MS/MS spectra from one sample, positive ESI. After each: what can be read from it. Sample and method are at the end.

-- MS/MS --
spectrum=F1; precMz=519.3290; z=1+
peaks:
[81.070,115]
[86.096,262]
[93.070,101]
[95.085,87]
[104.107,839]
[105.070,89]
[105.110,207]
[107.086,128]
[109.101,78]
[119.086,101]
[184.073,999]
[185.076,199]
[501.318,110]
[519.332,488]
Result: Mass differences fit H2O to 501.318. Small ions: 119.086 C9H11+, 109.101 C8H13+, 107.086 C8H11+, 105.070 C8H9+, 104.107 C5H14NO+, 95.085 C7H11+, 93.070 C7H9+, 86.096 C5H12N+, 81.070 C6H9+. Commonly read as 104.107 (choline), though other structures fit. Retention time: 5.7 min.

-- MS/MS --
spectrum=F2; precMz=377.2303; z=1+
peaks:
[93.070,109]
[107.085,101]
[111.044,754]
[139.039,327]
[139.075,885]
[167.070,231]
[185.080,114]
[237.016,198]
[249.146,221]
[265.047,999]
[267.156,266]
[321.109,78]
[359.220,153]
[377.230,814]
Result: Mass differences fit H2O to 359.220. Small ions: 139.039 C7H7O3+, 111.044 C6H7O2+, 107.085 C8H11+, 93.070 C7H9+. Retention time: 5.8 min.

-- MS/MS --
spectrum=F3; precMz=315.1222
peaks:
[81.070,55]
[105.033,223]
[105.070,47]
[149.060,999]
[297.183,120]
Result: Likely Diethylene glycol dibenzoate, O=C(OCCOCCOC(=O)c1ccccc1)c1ccccc1 or a close isomer (C18H18O5, [M+H]+). (p = 0.75). Retention time: 5.8 min.
Chance of each structure for C18H18O5 [M+H]+: Diethylene glycol dibenzoate, O=C(OCCOCCOC(=O)c1ccccc1)c1ccccc1 (29%); other (71%)
Peak assignments: 149.060: C9H9O2+; 105.070: C8H9+; 105.033: C7H5O+; 81.070: C6H9+

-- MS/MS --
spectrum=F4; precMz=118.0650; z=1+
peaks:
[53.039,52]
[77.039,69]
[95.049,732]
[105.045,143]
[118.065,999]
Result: Best ion formula, uncertain: C8H8N+. Retention time: 5.8 min.

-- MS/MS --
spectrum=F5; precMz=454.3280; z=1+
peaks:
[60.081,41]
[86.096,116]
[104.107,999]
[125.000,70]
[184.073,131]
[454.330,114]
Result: Probably LPC O-14:0, C22H48NO6P, as [M+H]+. (p = 0.81). Retention time: 5.8 min.
Peak assignments: 454.330: precursor; 184.073: C5H15NO4P+; 125.000: C2H6O4P+; 104.107: C5H14NO+; 86.096: C5H12N+; 60.081: C3H10N+

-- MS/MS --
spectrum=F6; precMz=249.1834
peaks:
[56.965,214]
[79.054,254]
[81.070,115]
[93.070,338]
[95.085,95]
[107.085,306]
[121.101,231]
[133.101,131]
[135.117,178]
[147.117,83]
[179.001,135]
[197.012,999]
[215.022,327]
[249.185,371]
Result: Best ion formula, uncertain: C16H25O2+. Retention time: 5.8 min.

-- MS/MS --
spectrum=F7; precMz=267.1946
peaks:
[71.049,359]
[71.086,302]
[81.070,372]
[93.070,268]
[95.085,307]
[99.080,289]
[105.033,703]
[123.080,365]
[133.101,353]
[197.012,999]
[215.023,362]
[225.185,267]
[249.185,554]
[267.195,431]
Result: Best ion formula, uncertain: C16H27O3+. (p = 0.78). Retention time: 5.8 min.
Peak assignments: 267.195: precursor; 249.185: C16H25O2+ (loss of H2O); 225.185: C14H25O2+ (loss of C2H2O); 133.101: C10H13+; 123.080: C8H11O+; 105.033: C7H5O+; 99.080: C6H11O+; 95.085: C7H11+; 93.070: C7H9+; 81.070: C6H9+; 71.086: C5H11+; 71.049: C4H7O+

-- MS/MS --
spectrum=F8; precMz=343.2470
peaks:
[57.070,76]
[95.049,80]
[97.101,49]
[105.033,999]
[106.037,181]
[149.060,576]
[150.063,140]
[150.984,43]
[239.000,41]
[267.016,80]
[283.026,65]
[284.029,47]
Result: Best ion formula, uncertain: C19H35O5+. Retention time: 5.8 min.
Peak assignments: 149.060: C9H9O2+; 105.033: C7H5O+; 97.101: C7H13+; 95.049: C6H7O+; 57.070: C4H9+

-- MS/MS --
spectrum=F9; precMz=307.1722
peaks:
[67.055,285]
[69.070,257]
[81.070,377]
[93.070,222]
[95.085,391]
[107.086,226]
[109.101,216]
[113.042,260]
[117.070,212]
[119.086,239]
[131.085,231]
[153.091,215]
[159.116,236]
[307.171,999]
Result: Best ion formula, uncertain: C18H27O2S+. (p = 0.53). Retention time: 5.8 min.
Peak assignments: 307.171: precursor; 159.116: C12H15+; 153.091: C9H13O2+; 131.085: C10H11+; 119.086: C9H11+; 117.070: C9H9+; 113.042: C6H9S+; 109.101: C8H13+; 107.086: C8H11+; 95.085: C7H11+; 93.070: C7H9+; 81.070: C6H9+; 69.070: C5H9+; 67.055: C5H7+

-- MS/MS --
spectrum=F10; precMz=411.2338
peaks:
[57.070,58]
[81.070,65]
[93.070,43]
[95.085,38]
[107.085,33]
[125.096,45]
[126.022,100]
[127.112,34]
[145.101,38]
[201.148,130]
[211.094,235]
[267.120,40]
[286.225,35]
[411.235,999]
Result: Best ion formula, uncertain: C20H36NaO7+. Retention time: 5.9 min.
Peak assignments: 411.235: precursor; 267.120: C12H20NaO5+; 211.094: C9H16NaO4+; 201.148: C11H21O3+; 145.101: C11H13+; 127.112: C8H15O+; 125.096: C8H13O+; 107.085: C8H11+; 95.085: C7H11+; 93.070: C7H9+; 81.070: C6H9+; 57.070: C4H9+

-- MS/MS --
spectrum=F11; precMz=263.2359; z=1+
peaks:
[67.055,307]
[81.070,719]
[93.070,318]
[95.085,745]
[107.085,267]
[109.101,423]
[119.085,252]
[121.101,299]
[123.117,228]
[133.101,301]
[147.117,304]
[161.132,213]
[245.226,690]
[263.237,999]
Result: Composition C18H31O+; not identified further. Likely class: Fatty Acyls. (p = 1.00). Retention time: 5.9 min.
Peak assignments: 263.237: precursor; 245.226: C18H29+ (loss of H2O); 161.132: C12H17+; 147.117: C11H15+; 133.101: C10H13+; 123.117: C9H15+; 121.101: C9H13+; 119.085: C9H11+; 109.101: C8H13+; 107.085: C8H11+; 95.085: C7H11+; 93.070: C7H9+; 81.070: C6H9+; 67.055: C5H7+

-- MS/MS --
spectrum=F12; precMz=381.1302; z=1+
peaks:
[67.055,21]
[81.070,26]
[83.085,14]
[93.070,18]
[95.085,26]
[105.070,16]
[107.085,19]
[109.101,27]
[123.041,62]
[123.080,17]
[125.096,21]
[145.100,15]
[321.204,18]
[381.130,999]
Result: Best ion formula, uncertain: C20H22NaO6+. (p = 0.80). Retention time: 5.9 min.
Peak assignments: 381.130: precursor; 145.100: C11H13+; 125.096: C8H13O+; 123.080: C8H11O+; 123.041: C5H8NaO2+; 109.101: C8H13+; 107.085: C8H11+; 105.070: C8H9+; 95.085: C7H11+; 93.070: C7H9+; 83.085: C6H11+; 81.070: C6H9+; 67.055: C5H7+

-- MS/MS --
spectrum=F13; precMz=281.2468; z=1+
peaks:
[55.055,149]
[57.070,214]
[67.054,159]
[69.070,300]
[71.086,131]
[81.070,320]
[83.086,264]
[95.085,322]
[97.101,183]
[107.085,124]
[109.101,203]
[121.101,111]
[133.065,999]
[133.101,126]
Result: Composition C18H33O2+; not identified further. (p = 1.00). Retention time: 5.9 min.
Peak assignments: 133.101: C10H13+; 121.101: C9H13+; 109.101: C8H13+; 107.085: C8H11+; 97.101: C7H13+; 95.085: C7H11+; 83.086: C6H11+; 81.070: C6H9+; 71.086: C5H11+; 69.070: C5H9+; 67.054: C5H7+; 57.070: C4H9+; 55.055: C4H7+

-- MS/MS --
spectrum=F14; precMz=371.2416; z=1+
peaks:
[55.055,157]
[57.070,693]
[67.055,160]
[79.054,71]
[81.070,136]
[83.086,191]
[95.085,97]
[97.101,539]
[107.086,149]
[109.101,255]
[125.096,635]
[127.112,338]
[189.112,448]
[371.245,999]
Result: Ranked ion formulas (unconfirmed): C20H35O6+ (score 0.51, explains 100%). The first would be C20H34O6 as [M+H]+. Assuming C20H35O6+: peaks explained: 189.112 C9H17O4+, 127.112 C8H15O+, 125.096 C8H13O+, 109.101 C8H13+, 107.086 C8H11+, 97.101 C7H13+, 95.085 C7H11+, 83.086 C6H11+, 81.070 C6H9+, 79.054 C6H7+, 67.055 C5H7+, 57.070 C4H9+, 55.055 C4H7+. Retention time: 5.9 min.

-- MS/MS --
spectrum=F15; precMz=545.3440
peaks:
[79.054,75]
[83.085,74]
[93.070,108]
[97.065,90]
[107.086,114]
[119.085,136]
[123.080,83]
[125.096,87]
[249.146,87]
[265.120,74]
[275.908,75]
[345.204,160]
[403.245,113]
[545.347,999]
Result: Best ion formula, uncertain: C30H50NaO7+. This ion alone may not settle the call. (p = 0.69). Retention time: 5.9 min.
Peak assignments: 545.347: precursor; 403.245: C22H36NaO5+; 345.204: C19H30NaO4+; 249.146: C13H22NaO3+; 125.096: C8H13O+; 123.080: C8H11O+; 119.085: C9H11+; 107.086: C8H11+; 97.065: C6H9O+; 93.070: C7H9+; 83.085: C6H11+; 79.054: C6H7+

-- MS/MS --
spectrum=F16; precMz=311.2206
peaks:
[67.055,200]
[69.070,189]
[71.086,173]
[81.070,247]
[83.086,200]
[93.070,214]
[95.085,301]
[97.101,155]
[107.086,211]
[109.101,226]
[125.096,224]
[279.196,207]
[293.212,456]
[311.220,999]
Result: Composition C18H31O4+; not identified further. (p = 1.00). Retention time: 5.9 min.
Peak assignments: 311.220: precursor; 279.196: C17H27O3+ (loss of CH4O); 125.096: C8H13O+; 109.101: C8H13+; 107.086: C8H11+; 97.101: C7H13+; 95.085: C7H11+; 93.070: C7H9+; 83.086: C6H11+; 81.070: C6H9+; 71.086: C5H11+; 69.070: C5H9+; 67.055: C5H7+

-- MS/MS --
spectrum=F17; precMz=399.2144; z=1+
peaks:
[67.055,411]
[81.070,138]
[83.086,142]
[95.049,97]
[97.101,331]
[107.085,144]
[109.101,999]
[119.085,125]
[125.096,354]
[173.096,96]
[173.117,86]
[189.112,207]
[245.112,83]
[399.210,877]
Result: Ranked ion formulas (unconfirmed): C22H32NaO5+ (score 0.08, explains 93%). Small ions: 173.117 C9H17O3+, 125.096 C8H13O+, 119.085 C9H11+, 109.101 C8H13+, 107.085 C8H11+, 97.101 C7H13+, 95.049 C6H7O+, 83.086 C6H11+, 81.070 C6H9+, 67.055 C5H7+. Retention time: 6.0 min.

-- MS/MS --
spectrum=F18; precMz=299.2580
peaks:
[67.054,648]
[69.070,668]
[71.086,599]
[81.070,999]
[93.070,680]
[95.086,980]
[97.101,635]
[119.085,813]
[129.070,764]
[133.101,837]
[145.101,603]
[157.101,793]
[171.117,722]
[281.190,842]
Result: Best ion formula, uncertain: C18H35O3+. (p = 0.70). Retention time: 6.0 min.
Peak assignments: 145.101: C11H13+; 133.101: C10H13+; 119.085: C9H11+; 97.101: C7H13+; 95.086: C7H11+; 93.070: C7H9+; 81.070: C6H9+; 71.086: C5H11+; 69.070: C5H9+; 67.054: C5H7+

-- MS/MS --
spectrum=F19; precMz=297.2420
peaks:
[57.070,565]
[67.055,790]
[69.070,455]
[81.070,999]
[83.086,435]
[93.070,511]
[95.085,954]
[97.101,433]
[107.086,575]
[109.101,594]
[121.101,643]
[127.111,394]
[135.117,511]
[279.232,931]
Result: A weak lead: FA 18:1;O2, C18H34O4, [M+H-H2O]+. (p = 0.54). Retention time: 6.0 min.
Peak assignments: 279.232: C18H31O2+ (loss of H2O); 135.117: C10H15+; 127.111: C8H15O+; 121.101: C9H13+; 109.101: C8H13+; 107.086: C8H11+; 97.101: C7H13+; 95.085: C7H11+; 93.070: C7H9+; 83.086: C6H11+; 81.070: C6H9+; 69.070: C5H9+; 67.055: C5H7+; 57.070: C4H9+

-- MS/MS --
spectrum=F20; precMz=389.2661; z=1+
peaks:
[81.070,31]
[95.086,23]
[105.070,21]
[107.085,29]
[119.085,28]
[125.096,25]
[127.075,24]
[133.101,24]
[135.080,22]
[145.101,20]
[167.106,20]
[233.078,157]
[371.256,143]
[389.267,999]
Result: Best ion formula, uncertain: C22H38NaO4+. (p = 0.72). Retention time: 6.0 min.
Peak assignments: 389.267: precursor; 371.256: C22H36NaO3+ (loss of H2O); 233.078: C11H14NaO4+; 167.106: C10H15O2+; 145.101: C11H13+; 135.080: C9H11O+; 133.101: C10H13+; 127.075: C7H11O2+; 125.096: C8H13O+; 119.085: C9H11+; 107.085: C8H11+; 105.070: C8H9+; 95.086: C7H11+; 81.070: C6H9+

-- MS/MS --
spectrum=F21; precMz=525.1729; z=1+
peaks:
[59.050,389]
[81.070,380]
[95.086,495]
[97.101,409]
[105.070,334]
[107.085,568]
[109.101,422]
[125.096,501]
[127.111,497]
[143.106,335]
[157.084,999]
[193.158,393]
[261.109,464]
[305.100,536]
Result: Small ions: 143.106 C8H15O2+, 127.111 C8H15O+, 125.096 C8H13O+, 109.101 C8H13+, 107.085 C8H11+, 105.070 C8H9+, 97.101 C7H13+, 95.086 C7H11+, 81.070 C6H9+, 59.050 C3H7O+. Retention time: 6.0 min.

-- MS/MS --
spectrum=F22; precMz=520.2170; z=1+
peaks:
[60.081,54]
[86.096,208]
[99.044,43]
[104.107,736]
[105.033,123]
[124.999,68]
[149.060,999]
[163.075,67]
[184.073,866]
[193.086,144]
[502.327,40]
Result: Ranked ion formulas (unconfirmed): C26H34NO10+ (score 0.82, explains 88%). Assuming C26H34NO10+: fragment formulas: 193.086 C11H13O3+, 163.075 C10H11O2+, 149.060 C9H9O2+, 105.033 C7H5O+, 99.044 C5H7O2+. Retention time: 6.0 min.

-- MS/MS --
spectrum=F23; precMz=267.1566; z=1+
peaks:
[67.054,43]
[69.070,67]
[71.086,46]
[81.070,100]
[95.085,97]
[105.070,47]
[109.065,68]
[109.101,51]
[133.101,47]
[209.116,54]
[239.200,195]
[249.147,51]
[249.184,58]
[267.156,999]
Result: Composition C13H24NaO4+; not identified further. Likely class: Fatty Acyls. This ion alone may not settle the call. (p = 0.98). Retention time: 6.1 min.
Peak assignments: 267.156: precursor; 133.101: C10H13+; 109.101: C8H13+; 109.065: C7H9O+; 105.070: C8H9+; 95.085: C7H11+; 81.070: C6H9+; 71.086: C5H11+; 69.070: C5H9+; 67.054: C5H7+

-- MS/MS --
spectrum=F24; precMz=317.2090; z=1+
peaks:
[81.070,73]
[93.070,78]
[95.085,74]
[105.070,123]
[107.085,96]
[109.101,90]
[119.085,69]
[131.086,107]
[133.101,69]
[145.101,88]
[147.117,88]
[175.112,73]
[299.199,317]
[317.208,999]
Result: Best ion formula, uncertain: C18H30NaO3+. (p = 0.55). Retention time: 6.1 min.
Peak assignments: 317.208: precursor; 175.112: C12H15O+; 147.117: C11H15+; 145.101: C11H13+; 133.101: C10H13+; 131.086: C10H11+; 119.085: C9H11+; 109.101: C8H13+; 107.085: C8H11+; 105.070: C8H9+; 95.085: C7H11+; 93.070: C7H9+; 81.070: C6H9+

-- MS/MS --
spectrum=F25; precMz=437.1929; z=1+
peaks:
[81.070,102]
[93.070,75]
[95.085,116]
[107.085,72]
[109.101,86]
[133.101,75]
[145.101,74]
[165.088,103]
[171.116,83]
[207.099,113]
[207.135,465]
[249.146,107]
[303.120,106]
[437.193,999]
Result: Best ion formula, uncertain: C24H30NaO6+. (p = 0.80). Retention time: 6.1 min.
Peak assignments: 437.193: precursor; 303.120: C15H20NaO5+; 249.146: C13H22NaO3+; 207.135: C11H20NaO2+; 207.099: C10H16NaO3+; 171.116: C13H15+; 165.088: C8H14NaO2+; 145.101: C11H13+; 133.101: C10H13+; 109.101: C8H13+; 107.085: C8H11+; 95.085: C7H11+; 93.070: C7H9+; 81.070: C6H9+

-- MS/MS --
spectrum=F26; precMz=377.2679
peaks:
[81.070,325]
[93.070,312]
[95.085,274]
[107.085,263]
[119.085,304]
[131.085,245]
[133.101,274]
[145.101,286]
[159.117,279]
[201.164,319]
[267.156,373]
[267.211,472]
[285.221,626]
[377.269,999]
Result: Best ion formula, uncertain: C23H37O4+. (p = 0.84). Retention time: 6.1 min.
Peak assignments: 377.269: precursor; 285.221: C20H29O+ (loss of C3H8O3); 267.211: C20H27+; 201.164: C15H21+; 159.117: C12H15+; 145.101: C11H13+; 133.101: C10H13+; 131.085: C10H11+; 119.085: C9H11+; 107.085: C8H11+; 95.085: C7H11+; 93.070: C7H9+; 81.070: C6H9+

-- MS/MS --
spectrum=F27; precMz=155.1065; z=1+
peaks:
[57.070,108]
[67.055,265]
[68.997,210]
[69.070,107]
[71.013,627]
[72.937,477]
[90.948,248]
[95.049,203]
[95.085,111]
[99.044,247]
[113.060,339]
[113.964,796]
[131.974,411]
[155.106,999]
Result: Ion C9H15O2+, likely [M+H]+ of C9H14O2; structure open. (p = 0.95). Retention time: 6.2 min.
Peak assignments: 155.106: precursor; 113.060: C6H9O2+ (loss of C3H6); 99.044: C5H7O2+ (loss of C4H8); 95.085: C7H11+ (loss of C2H4O2); 95.049: C6H7O+ (loss of C3H8O); 71.013: C3H3O2+ (loss of C6H12); 69.070: C5H9+ (loss of C4H6O2); 68.997: C3HO2+ (loss of C6H14); 67.055: C5H7+ (loss of C4H8O2); 57.070: C4H9+ (loss of C5H6O2)

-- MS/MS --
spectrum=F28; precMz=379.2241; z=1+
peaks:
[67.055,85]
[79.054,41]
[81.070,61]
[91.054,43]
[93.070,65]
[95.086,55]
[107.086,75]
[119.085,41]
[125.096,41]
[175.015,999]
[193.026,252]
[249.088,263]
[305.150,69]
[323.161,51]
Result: Best ion formula, uncertain: C23H32NaO3+. This ion alone may not settle the call. (p = 0.61). Retention time: 6.2 min.
Peak assignments: 323.161: C19H24NaO3+ (loss of C4H8); 305.150: C19H22NaO2+ (loss of C4H10O); 249.088: C15H14NaO2+; 193.026: C11H6NaO2+; 125.096: C8H13O+; 119.085: C9H11+; 107.086: C8H11+; 95.086: C7H11+; 93.070: C7H9+; 91.054: C7H7+; 81.070: C6H9+; 79.054: C6H7+; 67.055: C5H7+

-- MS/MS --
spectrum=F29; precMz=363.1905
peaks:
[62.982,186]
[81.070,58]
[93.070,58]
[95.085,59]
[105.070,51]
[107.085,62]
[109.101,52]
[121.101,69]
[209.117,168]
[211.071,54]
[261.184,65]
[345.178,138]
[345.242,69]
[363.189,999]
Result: Best ion formula, uncertain: C19H27N2O5+. A better scan would help confirm this. (p = 0.73). Retention time: 6.2 min.
Peak assignments: 363.189: precursor; 261.184: C17H25O2+; 211.071: C9H11N2O4+; 209.117: C12H17O3+; 121.101: C9H13+; 109.101: C8H13+; 107.085: C8H11+; 105.070: C8H9+; 95.085: C7H11+; 93.070: C7H9+; 81.070: C6H9+

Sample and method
Source given for the study: environmental samples
Mass spectrometer: Q Exactive
Method: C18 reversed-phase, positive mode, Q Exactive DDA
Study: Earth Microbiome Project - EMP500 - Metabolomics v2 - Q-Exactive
